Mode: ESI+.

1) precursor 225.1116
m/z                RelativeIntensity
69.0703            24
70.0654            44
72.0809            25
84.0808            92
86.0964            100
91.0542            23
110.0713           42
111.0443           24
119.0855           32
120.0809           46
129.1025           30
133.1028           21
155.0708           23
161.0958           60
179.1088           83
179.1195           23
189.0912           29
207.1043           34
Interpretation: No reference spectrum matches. No confident formula. Losses from the precursor: 2 H2O to 189.0912, CH2O2 + H2O to 161.0958. Small ions: 155.0708 C8H11O3+, 120.0809 C8H10N+, 119.0855 C9H11+, 91.0542 C7H7+, 86.0964 C5H12N+, 84.0808 C5H10N+, 72.0809 C4H10N+, 70.0654 C4H8N+, 69.0703 C5H9+. Possible markers: 120.0809 (phenylalanine immonium), 91.0542 (benzyl or tropylium), 86.0964 (leucine or isoleucine immonium). Retention 2.1 min.

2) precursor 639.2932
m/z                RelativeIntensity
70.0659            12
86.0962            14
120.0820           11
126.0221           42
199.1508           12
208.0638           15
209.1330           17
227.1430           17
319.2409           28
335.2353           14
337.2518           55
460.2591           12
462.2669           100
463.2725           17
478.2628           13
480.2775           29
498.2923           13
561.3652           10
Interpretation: Ion formula probably C28H51N2O10S2+. Retention 3.0 min.
Peak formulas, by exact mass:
m/z 498.2923 C23H48NO6S2+
m/z 460.2591 C19H42NO9S+
m/z 227.1430 C16H19O+
m/z 208.0638 C7H14NO4S+
m/z 199.1508 C12H23S+
m/z 126.0221 C2H8NO3S+
m/z 86.0962 C5H12N+
m/z 70.0659 C4H8N+
Candidates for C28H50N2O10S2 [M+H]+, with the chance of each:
10% CC(CCC(=O)NCCS(=O)(=O)O)C1CCC2C3C(O)CC4CC(OS(=O)(=O)OCCN)CCC4(C)C3CC(O)C12C (in silico)
90% something else

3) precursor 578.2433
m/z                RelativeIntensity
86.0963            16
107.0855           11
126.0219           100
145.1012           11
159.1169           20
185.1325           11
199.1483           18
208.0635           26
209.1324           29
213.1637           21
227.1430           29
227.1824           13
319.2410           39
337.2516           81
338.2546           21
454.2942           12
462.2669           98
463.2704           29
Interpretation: Tentatively 3-Sulfocholyltaurine, CC(CCC(=O)NCCS(=O)(=O)O)C1CCC2C3C(O)CC4CC(OS(=O)(=O)O)CCC4(C)C3CC(O)C12C or a related isomer (C26H45NO10S2, [M+H-H2O]+). Retention 3.0 min.
Peak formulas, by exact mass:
m/z 462.2669 C22H40NO9+
m/z 454.2942 C25H42O7+•
m/z 337.2516 C24H33O+
m/z 319.2410 C24H31+
m/z 227.1824 C14H27S+
m/z 227.1430 C16H19O+
m/z 213.1637 C16H21+
m/z 209.1324 C16H17+
m/z 208.0635 C7H14NO4S+
m/z 199.1483 C15H19+
m/z 185.1325 C14H17+
m/z 159.1169 C12H15+
m/z 145.1012 C11H13+
m/z 126.0219 C2H8NO3S+
m/z 107.0855 C8H11+
m/z 86.0963 C5H12N+
Candidates, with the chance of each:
20% 3-Sulfocholyltaurine, CC(CCC(=O)NCCS(=O)(=O)O)C1CCC2C3C(O)CC4CC(OS(=O)(=O)O)CCC4(C)C3CC(O)C12C as [M+H-H2O]+
7% CC(CCC(=O)NCCS(=O)(=O)O)C1CCC2C3C(OS(=O)(=O)O)CC4CC(O)CCC4(C)C3CC(O)C12C as [M+H-H2O]+
6% CC(CCC(=O)NCCS(=O)(=O)O)C1CCC2C3C(O)C=C4CC(OS(=O)(=O)O)CCC4(C)C3CCC12C as [M+H]+
67% something else

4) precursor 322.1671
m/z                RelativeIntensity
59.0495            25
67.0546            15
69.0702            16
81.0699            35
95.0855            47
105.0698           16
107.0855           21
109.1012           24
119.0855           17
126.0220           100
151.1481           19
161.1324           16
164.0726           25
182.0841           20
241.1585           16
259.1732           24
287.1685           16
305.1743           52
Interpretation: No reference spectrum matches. No confident formula. Small ions: 161.1324 C12H17+, 151.1481 C11H19+, 119.0855 C9H11+, 109.1012 C8H13+, 107.0855 C8H11+, 105.0698 C8H9+, 95.0855 C7H11+, 81.0699 C6H9+, 69.0702 C5H9+, 67.0546 C5H7+, 59.0495 C3H7O+. Retention 3.0 min.

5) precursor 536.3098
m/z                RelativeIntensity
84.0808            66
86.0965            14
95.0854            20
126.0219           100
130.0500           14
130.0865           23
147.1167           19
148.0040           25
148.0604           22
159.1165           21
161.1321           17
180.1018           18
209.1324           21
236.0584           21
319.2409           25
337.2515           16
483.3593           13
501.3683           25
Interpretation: Ion formula probably C25H47N2O8S+. What was isolated is the M+1 isotope of that ion. Retention 3.6 min.

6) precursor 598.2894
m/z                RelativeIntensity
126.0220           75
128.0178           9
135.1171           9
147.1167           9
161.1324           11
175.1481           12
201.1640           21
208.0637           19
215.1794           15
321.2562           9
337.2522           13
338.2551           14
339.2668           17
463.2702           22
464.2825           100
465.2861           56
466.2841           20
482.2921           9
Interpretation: [M+NH4]+ of C26H45NO9S2; best candidate, uncertain: Taurochenodeoxycholic acid 3-sulfate, CC(CCC(=O)NCCS(=O)(=O)O)C1CCC2C3C(O)CC4CC(OS(=O)(=O)O)CCC4(C)C3CCC12C. What was isolated is the M+1 isotope of that ion. Retention 3.7 min.

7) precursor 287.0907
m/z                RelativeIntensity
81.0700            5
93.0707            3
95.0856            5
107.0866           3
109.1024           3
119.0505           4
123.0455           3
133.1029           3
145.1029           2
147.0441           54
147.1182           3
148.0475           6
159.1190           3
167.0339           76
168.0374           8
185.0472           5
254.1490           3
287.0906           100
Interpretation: Likely Sakuranetin, COc1cc(O)c2c(c1)OC(c1ccc(O)cc1)CC2=O (C16H14O5, [M+H]+). Likely class: Flavonoids. Retention 4.5 min.
Peak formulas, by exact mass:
m/z 287.0906 C16H15O5+ precursor
m/z 167.0339 C8H7O4+
m/z 147.0441 C9H7O2+
m/z 107.0866 C8H11+
m/z 81.0700 C6H9+
Candidates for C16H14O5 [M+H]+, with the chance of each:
72% Sakuranetin, COc1cc(O)c2c(c1)OC(c1ccc(O)cc1)CC2=O
28% something else

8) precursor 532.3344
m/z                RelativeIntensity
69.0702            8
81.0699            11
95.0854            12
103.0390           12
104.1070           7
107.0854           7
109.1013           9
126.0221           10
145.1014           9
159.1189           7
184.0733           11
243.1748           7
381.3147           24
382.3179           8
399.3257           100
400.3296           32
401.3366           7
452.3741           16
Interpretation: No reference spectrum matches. No confident formula. Small ions: 145.1014 C11H13+, 109.1013 C8H13+, 107.0854 C8H11+, 104.1070 C5H14NO+, 103.0390 C4H7O3+, 95.0854 C7H11+, 81.0699 C6H9+, 69.0702 C5H9+. Retention 4.5 min.

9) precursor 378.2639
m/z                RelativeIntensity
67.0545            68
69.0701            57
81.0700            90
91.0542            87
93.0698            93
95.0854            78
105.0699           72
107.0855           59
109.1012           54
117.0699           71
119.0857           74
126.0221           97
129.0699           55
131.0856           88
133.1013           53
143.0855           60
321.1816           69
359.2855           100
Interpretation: Ion formula C22H36NO4+; adduct and structure open. Retention 5.1 min.
Peak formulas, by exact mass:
m/z 143.0855 C11H11+
m/z 133.1013 C10H13+
m/z 131.0856 C10H11+
m/z 129.0699 C10H9+
m/z 119.0857 C9H11+
m/z 117.0699 C9H9+
m/z 109.1012 C8H13+
m/z 107.0855 C8H11+
m/z 105.0699 C8H9+
m/z 95.0854 C7H11+
m/z 93.0698 C7H9+
m/z 91.0542 C7H7+
m/z 81.0700 C6H9+
m/z 69.0701 C5H9+
m/z 67.0545 C5H7+

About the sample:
Source: Mus musculus
MS platform: Q-Exactive
Preparation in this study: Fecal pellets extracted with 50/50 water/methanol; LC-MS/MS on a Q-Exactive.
This injection: extract: 50/50 water/methanol; latitude and longitude as deposited: 32.84 N, 117.26 W; treatment: intermittent hypoxia (IHH); setting: In chamber; material: feces; cage: 5; dose: 6 weeks; genotype: LDLR knockout; time: collection 5; medium: high-fat diet
Data set: Mouse Fecal Metabolites
